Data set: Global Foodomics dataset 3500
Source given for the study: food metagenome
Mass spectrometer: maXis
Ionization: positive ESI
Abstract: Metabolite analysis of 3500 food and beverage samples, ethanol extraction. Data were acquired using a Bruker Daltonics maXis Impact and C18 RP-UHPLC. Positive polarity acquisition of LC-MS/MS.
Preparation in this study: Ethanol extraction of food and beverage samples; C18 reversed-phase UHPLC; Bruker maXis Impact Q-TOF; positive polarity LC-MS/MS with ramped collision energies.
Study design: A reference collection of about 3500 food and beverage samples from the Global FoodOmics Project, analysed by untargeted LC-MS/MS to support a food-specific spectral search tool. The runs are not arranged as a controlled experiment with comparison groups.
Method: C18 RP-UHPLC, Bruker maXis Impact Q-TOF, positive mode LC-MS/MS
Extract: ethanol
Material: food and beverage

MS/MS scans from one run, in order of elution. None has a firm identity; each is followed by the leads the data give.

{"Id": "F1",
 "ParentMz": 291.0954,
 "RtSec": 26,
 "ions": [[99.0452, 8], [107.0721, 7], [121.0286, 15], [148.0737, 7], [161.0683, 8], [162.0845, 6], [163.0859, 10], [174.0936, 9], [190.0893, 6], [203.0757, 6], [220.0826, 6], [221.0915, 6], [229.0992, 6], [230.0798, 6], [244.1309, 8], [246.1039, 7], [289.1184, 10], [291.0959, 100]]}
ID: Composition C12H16N2NaO5+; not identified further. This ion alone may not settle the call.

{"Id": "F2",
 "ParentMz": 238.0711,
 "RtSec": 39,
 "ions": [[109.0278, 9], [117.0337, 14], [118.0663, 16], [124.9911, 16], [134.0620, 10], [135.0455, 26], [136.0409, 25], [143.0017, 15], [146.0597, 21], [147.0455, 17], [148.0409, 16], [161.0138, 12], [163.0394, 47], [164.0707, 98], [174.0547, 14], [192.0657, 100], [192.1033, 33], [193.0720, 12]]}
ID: Precursor loses CH2O2 to 192.0657, CH2O2 + H2O to 174.0547, C2H2O3 to 164.0707. Best ion formula, uncertain: C11H12NO5+. The call may need more than this one scan. Confidence 0.61.

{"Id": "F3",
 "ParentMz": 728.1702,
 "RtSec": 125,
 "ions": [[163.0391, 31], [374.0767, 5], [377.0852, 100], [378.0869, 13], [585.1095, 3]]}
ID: No formula scored well. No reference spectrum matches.

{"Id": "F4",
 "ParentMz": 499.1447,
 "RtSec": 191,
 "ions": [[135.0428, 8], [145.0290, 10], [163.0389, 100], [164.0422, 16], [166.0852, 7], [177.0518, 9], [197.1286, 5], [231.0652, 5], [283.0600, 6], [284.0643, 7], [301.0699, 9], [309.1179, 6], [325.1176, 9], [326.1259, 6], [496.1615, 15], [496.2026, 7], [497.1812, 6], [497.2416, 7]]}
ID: Peaks explained: 309.1179 C12H21O9+, 231.0652 C13H11O4+, 145.0290 C9H5O2+. Best ion formula, uncertain: C22H27O13+. Confidence 0.56.

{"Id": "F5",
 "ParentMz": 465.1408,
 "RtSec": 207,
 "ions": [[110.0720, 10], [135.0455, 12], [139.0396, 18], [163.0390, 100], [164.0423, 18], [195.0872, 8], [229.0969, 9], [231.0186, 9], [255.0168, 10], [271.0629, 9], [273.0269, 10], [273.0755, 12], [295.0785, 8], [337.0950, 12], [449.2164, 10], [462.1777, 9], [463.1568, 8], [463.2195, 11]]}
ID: Small ions: 139.0396 C7H7O3+, 110.0720 C5H8N3+. No formula scored well. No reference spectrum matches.

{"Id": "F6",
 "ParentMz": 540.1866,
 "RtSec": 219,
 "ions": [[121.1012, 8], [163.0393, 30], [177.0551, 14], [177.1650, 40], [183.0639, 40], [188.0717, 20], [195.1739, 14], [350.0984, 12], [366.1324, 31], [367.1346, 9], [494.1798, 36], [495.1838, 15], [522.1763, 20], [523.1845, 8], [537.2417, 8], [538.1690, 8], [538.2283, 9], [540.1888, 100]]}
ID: Precursor loses H2O to 522.1763. Small ions: 121.1012 C9H13+. No formula scored well. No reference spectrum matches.

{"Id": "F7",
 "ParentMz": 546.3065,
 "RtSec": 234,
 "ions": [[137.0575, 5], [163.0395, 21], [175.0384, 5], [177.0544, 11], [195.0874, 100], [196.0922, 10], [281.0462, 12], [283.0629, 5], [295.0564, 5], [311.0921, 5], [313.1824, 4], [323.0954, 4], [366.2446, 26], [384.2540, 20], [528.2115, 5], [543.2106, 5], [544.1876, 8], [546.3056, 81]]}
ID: Precursor loses C6H10O5 to 384.2540, C6H12O6 to 366.2446. No formula scored well. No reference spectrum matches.
